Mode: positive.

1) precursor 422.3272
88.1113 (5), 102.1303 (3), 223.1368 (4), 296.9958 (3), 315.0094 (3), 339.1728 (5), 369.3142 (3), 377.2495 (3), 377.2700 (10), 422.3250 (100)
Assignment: Losses from the precursor: C2H7N to 377.2700. Low-mass fragments fit 88.1113 C5H14N+. Observed at 1.1 min.

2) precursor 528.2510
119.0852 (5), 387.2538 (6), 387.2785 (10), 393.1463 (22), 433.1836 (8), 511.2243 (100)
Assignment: Tentative formulas, best first: C28H38N3O5S+, score 0.39. Losses from the precursor: NH3 to 511.2243. Observed at 1.1 min.

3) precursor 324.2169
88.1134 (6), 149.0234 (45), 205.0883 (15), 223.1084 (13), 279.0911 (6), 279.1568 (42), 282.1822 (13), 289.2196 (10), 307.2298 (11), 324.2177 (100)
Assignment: Best ion formula, uncertain: C18H30NO4+. Observed at 1.1 min.

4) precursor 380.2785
60.0820 (4), 102.1285 (100) C6H16N+, 195.1210 (4), 363.3147 (5), 380.2773 (24) C22H38NO4+ (precursor)
Assignment: Best ion formula, uncertain: C22H38NO4+. A better scan would help confirm this. Observed at 1.1 min.

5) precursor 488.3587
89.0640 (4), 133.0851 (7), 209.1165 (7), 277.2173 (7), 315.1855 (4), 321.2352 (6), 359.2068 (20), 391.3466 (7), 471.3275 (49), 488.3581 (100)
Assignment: The ion is C26H50NO7+. A better scan would help confirm this. Observed at 1.1 min.

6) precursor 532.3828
133.0852 (5), 177.1095 (4), 233.1884 (6), 277.2129 (9), 385.2715 (11) C25H37O3+, 403.2341 (11) C20H35O8+, 452.3986 (7), 489.2525 (6), 515.3568 (36) C28H51O8+ (NH3 lost), 532.3834 (100) C28H54NO8+ (precursor)
Assignment: Tentatively CC(C)(C)CC(C)(C)c1ccc(OCCOCCOCCOCCOCCOCCOCCO)cc1 (C28H50O8, [M+NH4]+). A better scan would help confirm this. Observed at 1.1 min.
Structure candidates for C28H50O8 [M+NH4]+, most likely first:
  CC(C)(C)CC(C)(C)c1ccc(OCCOCCOCCOCCOCCOCCOCCO)cc1: 0.60
  CCCCCC(C)(C)c1ccc(OCCOCCOCCOCCOCCOCCOCCO)cc1: 0.04
  CCCCCCCCc1ccc(OCCOCCOCCOCCOCCOCCOCCO)cc1: 0.03
  not listed: 0.33

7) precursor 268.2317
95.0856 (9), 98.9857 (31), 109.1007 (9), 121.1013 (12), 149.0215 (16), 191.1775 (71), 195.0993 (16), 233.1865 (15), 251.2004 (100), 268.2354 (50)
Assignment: No annotation. Observed at 1.1 min.

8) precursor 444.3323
89.0613 (9), 121.0635 (7), 185.1162 (10) C10H17O3+, 217.9613 (7), 277.2103 (12), 315.1751 (39), 347.3168 (16) C20H43O4+ (C4H3NO2 lost), 399.2437 (8), 427.3061 (72) C24H43O6+ (NH3 lost), 444.3322 (100) C24H46NO6+ (precursor)
Assignment: Tentatively CC(C)(C)CC(C)(C)c1ccc(OCCOCCOCCOCCOCCO)cc1 (C24H42O6, [M+NH4]+). Likely class: Benzene and substituted derivatives. A better scan would help confirm this. Observed at 1.1 min.
Structure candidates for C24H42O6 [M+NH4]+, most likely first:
  CC(C)(C)CC(C)(C)c1ccc(OCCOCCOCCOCCOCCO)cc1: 0.67
  not listed: 0.33

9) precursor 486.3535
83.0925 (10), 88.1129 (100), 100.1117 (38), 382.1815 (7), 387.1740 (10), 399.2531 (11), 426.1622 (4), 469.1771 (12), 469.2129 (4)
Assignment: Tentative formulas, best first: C30H48NO4+, score 0.10. Low-mass fragments fit 100.1117 C6H14N+, 88.1129 C5H14N+. Observed at 1.1 min.

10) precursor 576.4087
133.0862 (5) C6H13O3+, 165.0904 (3) C10H13O2+, 177.1107 (3), 277.2118 (4), 321.2408 (4), 447.2544 (8), 479.3925 (4) C26H55O7+ (C4H3NO2 lost), 496.4190 (7), 559.3822 (26) C30H55O9+ (NH3 lost), 576.4085 (100) C30H58NO9+ (precursor)
Assignment: Ion C30H58NO9+, likely [M+NH4]+ of C30H54O9; structure open. A better scan would help confirm this. Observed at 1.1 min.
Structure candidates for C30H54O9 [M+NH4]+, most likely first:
  Anapoe-X-114, CC(C)(C)CC(C)(C)c1ccc(OCCOCCOCCOCCOCCOCCOCCOCCO)cc1: 0.40
  CCCCCCCCc1ccc(OCCOCCOCCOCCOCCOCCOCCOCCO)cc1: 0.26
  not listed: 0.34

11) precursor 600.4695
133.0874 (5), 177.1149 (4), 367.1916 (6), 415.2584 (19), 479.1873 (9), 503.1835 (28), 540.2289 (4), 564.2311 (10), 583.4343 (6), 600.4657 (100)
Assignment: The ion is C30H66NO10+. A better scan would help confirm this. Observed at 1.2 min.

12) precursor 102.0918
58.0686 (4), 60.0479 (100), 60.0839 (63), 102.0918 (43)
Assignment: Best ion formula, uncertain: C5H12NO+. Observed at 1.2 min.

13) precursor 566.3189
104.1096 (2), 146.9818 (4) C2H5NaO4P+, 184.0690 (2), 361.2755 (5) C23H37O3+, 383.2519 (5), 503.1794 (12), 505.1772 (4), 505.1989 (6), 507.2470 (29) C25H41NaO7P+ (C3H9N lost), 566.3206 (100) C28H50NNaO7P+ (precursor)
Assignment: Best ion formula, uncertain: C28H50NNaO7P+. Likely class: Glycerophospholipids. Observed at 1.2 min.

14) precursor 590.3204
104.1078 (2) C5H14NO+, 133.0874 (1), 146.9821 (3) C2H5NaO4P+, 247.2080 (2), 291.2308 (4), 407.2551 (4), 447.2544 (2), 531.2455 (40) C27H41NaO7P+ (C3H9N lost), 573.3987 (18), 590.3188 (100) C30H50NNaO7P+ (precursor)
Assignment: Probably LPC 22:6, C30H50NO7P, as [M+Na]+. Observed at 1.3 min.

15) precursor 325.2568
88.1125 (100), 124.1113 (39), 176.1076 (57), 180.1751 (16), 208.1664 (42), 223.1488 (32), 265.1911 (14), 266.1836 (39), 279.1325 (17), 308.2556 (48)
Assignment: Losses from the precursor: C3H9N to 266.1836. Low-mass fragments fit 88.1125 C5H14N+. Observed at 1.3 min.

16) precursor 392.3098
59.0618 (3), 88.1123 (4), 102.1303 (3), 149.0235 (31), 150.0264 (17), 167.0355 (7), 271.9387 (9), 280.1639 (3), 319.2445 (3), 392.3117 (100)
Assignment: Best ion formula, uncertain: C22H43NNaO3+. Another ion of the same compound would help confirm this. Observed at 1.3 min.

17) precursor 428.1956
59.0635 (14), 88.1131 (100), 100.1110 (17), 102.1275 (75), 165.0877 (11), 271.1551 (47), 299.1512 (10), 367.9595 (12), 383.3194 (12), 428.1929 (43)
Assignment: Low-mass fragments fit 102.1275 C6H16N+, 100.1110 C6H14N+, 88.1131 C5H14N+. Observed at 1.3 min.

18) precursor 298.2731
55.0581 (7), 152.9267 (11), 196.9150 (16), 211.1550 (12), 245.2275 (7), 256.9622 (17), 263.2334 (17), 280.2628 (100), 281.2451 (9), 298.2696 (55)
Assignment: Tentative formulas, best first: C18H36NO2+, score 0.89. If right, neutral C18H35NO2, [M+H]+. Assuming C18H36NO2+: fragment formulas: 280.2628 C18H34NO+, 245.2275 C18H29+. Losses from the precursor: H2O to 280.2628. Observed at 1.3 min.

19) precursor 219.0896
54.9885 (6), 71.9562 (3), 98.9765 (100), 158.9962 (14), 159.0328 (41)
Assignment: Reads as metal adduct ion. Observed at 1.4 min.

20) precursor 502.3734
89.0626 (3), 133.0852 (5), 165.0909 (4) C10H13O2+, 177.1124 (4), 247.2031 (4), 291.2333 (9), 359.2063 (22) C18H31O7+, 361.2744 (12), 485.3464 (56) C27H49O7+ (NH3 lost), 502.3730 (100) C27H52NO7+ (precursor)
Assignment: Ion C27H52NO7+, likely [M+NH4]+ of C27H48O7; structure open. Likely class: Benzene and substituted derivatives. Observed at 1.4 min.
Structure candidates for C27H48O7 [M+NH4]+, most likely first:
  CCCCCCC(C)(C)c1ccc(OCCOCCOCCOCCOCCOCCO)cc1: 0.13
  CCCCCCCCCc1ccc(OCCOCCOCCOCCOCCOCCO)cc1: 0.12
  not listed: 0.75

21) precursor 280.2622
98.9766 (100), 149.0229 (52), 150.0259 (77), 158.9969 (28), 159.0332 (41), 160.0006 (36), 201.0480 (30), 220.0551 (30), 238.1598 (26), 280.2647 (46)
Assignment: Best ion formula, uncertain: C18H34NO+. A better scan would help confirm this. Much of the strong signal is not assigned to this ion. Observed at 1.4 min.

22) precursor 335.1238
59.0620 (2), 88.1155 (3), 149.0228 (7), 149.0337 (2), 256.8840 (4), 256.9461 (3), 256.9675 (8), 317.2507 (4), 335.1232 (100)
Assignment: The ion is C19H20NaO4+. Another ion of the same compound would help confirm this. Observed at 1.4 min.

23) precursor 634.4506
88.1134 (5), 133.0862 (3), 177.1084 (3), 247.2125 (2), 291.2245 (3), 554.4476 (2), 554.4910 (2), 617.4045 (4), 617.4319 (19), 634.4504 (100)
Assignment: The ion is C33H64NO10+. A better scan would help confirm this. Observed at 1.5 min.

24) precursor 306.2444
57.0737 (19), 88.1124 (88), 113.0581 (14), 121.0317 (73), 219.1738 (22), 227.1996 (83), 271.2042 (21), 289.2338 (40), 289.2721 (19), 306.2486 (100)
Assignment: Low-mass fragments fit 88.1124 C5H14N+. Observed at 1.5 min.

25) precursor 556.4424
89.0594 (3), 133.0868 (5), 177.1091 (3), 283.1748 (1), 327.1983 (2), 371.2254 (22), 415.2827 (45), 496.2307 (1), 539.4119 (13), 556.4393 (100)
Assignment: The ion is C28H62NO9+. Observed at 1.5 min.

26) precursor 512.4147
89.0613 (4), 133.0857 (7) C6H13O3+, 177.1108 (4), 239.1490 (2) C10H23O6+, 327.2012 (37) C14H31O8+, 367.1946 (3), 427.1537 (1), 452.1726 (5), 495.3897 (12) C26H55O8+ (NH3 lost), 512.4143 (100) C26H58NO8+ (precursor)
Assignment: Best ion formula, uncertain: C26H58NO8+. A better scan would help confirm this. Observed at 1.6 min.
Structure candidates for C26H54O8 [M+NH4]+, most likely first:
  Dodecylheptaglycol, CCCCCCCCCCCCOCCOCCOCCOCCOCCOCCOCCO: 0.41
  not listed: 0.59

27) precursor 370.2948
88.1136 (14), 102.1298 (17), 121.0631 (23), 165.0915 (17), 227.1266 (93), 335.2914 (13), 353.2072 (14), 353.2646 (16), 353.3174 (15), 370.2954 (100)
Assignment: Best ion formula, uncertain: C21H40NO4+. A better scan would help confirm this. Observed at 1.6 min.

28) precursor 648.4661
89.0591 (5), 121.0653 (2) C8H9O+, 184.0713 (3), 261.2201 (3) C18H29O+, 305.2434 (3), 459.2103 (2), 463.3499 (5), 491.2887 (5) C24H43O10+, 631.4448 (15) C34H63O10+ (NH3 lost), 648.4648 (100) C34H66NO10+ (precursor)
Assignment: The ion is C34H66NO10+. A better scan would help confirm this. Observed at 1.6 min.

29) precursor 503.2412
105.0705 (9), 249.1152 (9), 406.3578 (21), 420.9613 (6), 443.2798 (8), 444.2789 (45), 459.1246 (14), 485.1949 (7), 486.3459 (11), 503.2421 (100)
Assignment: Low-mass fragments fit 105.0705 C8H9+. Observed at 1.6 min.

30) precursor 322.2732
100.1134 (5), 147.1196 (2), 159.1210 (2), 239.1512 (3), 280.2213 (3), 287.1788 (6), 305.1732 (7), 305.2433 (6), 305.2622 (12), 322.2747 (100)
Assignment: Best ion formula, uncertain: C20H36NO2+. Observed at 1.7 min.

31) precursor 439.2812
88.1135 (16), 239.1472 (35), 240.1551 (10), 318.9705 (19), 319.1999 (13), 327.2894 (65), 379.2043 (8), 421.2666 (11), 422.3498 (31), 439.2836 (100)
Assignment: Best ion formula, uncertain: C21H44O7P+. A better scan would help confirm this. Observed at 1.7 min.

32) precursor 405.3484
81.0693 (1) C6H9+, 123.1178 (4) C9H15+, 266.2119 (4) C16H28NO2+, 314.2469 (4), 332.2600 (26) C21H34NO2+ (C4H11N lost), 332.2928 (2) C22H38NO+ (C3H7NO lost), 343.1928 (3), 344.1930 (5), 345.1999 (12), 405.3469 (100) C25H45N2O2+ (precursor)
Assignment: [M+H]+ of C25H44N2O2; a weak lead is CCCCCCCCCCC=CC1CC(=O)N(C2CC(C)(C)NC(C)(C)C2)C1=O or something close to it. Observed at 1.8 min.
Structure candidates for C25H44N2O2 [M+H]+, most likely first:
  CCCCCCCCCCC=CC1CC(=O)N(C2CC(C)(C)NC(C)(C)C2)C1=O: 0.51
  not listed: 0.49

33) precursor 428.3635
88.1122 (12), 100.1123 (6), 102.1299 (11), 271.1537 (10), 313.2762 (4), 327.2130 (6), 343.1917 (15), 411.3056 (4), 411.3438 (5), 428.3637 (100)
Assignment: Low-mass fragments fit 100.1123 C6H14N+, 88.1122 C5H14N+. Observed at 1.8 min.

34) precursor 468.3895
88.1123 (2), 89.0605 (4), 133.0868 (7), 177.1111 (4), 239.1445 (2), 283.1745 (37) C12H27O7+, 301.2698 (1), 407.3360 (2) C22H47O6+ (C2H7NO lost), 451.3604 (40) C24H51O7+ (NH3 lost), 468.3877 (100) C24H54NO7+ (precursor)
Assignment: [M+NH4]+ of C24H50O7; a weak lead is Hexaethylene glycol monododecyl ether, CCCCCCCCCCCCOCCOCCOCCOCCOCCOCCO or something close to it. Observed at 1.8 min.
Structure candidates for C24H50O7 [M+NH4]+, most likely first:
  Hexaethylene glycol monododecyl ether, CCCCCCCCCCCCOCCOCCOCCOCCOCCOCCO: 0.27
  CCCCCCCCCCC(C)OCCOCCOCCOCCOCCOCCO (in silico): 0.04
  CCCCCCCC(CCCC)OCCOCCOCCOCCOCCOCCO: 0.03
  not listed: 0.66

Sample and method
Organism: Mus musculus
Sample metadata: enos background: +/+; health: control; genotype: db/m; material: retina
Title: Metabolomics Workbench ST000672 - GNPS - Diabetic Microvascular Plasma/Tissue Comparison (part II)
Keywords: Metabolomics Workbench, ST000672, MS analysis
